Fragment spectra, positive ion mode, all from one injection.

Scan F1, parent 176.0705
148.075;1 = C9H10NO+
148.112;1
161.047;1 = C9H7NO2+•
176.070;100 = C10H10NO2+ (precursor)
ID: Tentative composition C10H10NO2+. Retention time: 105 s.

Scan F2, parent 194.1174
134.097;1
148.039;1
148.076;1
148.112;2 = C10H14N+
149.059;1 = C9H9O2+
150.026;1
162.054;1
162.091;1
166.086;1
166.097;2
170.973;1
176.034;2
176.070;2
176.106;21 = C11H14NO+
194.117;100 = C11H16NO2+ (precursor)
ID: Ion C11H16NO2+, likely [M+H]+ of C11H15NO2; structure open. Retention time: 106 s.

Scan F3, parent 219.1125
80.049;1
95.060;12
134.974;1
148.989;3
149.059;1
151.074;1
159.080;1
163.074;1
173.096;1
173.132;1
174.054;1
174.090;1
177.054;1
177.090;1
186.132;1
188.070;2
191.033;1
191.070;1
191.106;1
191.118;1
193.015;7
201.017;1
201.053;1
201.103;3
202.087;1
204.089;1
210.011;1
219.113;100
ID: Ion C12H15N2O2+, likely [M+H]+ of C12H14N2O2; structure open. Retention time: 118 s.

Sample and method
Source given for the study: environmental samples
Acquired on: LTQ Orbitrap Elite
Material: sea spray aerosol on filter
Study: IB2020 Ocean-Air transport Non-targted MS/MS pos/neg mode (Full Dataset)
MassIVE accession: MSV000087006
